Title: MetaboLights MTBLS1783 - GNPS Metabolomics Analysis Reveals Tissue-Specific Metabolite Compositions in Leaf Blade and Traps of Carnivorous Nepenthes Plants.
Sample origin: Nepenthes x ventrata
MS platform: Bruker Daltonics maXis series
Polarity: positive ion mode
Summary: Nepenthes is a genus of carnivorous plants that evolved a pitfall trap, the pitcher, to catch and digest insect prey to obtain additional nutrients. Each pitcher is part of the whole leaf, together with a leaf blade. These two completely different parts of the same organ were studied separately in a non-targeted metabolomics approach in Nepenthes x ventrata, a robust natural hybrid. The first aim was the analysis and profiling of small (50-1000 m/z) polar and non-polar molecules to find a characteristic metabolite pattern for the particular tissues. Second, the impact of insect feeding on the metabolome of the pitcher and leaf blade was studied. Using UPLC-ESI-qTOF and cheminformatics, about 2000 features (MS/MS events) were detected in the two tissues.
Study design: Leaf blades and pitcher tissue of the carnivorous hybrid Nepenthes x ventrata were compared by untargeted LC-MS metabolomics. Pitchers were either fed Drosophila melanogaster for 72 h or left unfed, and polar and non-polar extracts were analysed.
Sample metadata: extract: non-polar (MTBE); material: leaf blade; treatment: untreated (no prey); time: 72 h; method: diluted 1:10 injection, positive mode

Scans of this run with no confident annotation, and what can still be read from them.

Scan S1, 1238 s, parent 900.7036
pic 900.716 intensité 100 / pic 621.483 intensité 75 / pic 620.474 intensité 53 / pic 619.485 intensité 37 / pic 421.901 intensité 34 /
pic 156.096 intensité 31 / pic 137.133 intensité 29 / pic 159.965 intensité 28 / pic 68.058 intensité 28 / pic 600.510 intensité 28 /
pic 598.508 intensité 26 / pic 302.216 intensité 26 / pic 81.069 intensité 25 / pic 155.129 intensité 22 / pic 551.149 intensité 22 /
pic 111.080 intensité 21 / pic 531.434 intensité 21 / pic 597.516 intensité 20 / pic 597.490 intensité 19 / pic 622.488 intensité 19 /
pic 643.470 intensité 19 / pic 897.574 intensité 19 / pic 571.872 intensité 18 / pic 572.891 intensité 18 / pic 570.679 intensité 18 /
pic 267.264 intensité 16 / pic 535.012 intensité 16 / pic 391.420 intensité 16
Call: Tentative composition C58H94NO6+. This scan alone may not settle the call.

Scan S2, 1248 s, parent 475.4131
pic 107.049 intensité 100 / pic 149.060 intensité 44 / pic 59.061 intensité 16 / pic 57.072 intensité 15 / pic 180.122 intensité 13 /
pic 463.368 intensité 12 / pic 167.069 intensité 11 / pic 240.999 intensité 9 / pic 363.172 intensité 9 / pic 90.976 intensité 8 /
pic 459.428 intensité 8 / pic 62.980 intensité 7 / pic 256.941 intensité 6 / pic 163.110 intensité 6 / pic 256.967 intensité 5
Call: Small ions: 59.061 C2H7N2+. Candidate ion formulas, none certain: C31H55O3+ 0.43. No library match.

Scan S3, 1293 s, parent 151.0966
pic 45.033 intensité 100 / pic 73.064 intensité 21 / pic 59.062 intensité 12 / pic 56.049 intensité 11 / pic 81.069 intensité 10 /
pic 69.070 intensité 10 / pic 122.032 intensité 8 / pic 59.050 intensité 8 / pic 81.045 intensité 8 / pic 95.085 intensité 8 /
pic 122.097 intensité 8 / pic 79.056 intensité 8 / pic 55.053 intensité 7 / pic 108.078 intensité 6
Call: Tentative composition C6H15O4+. (p = 0.79).
Fragment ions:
- 45.033: C2H5O+
- 69.070: C5H9+ loss of CH6O4
- 73.064: C4H9O+ loss of C2H6O3
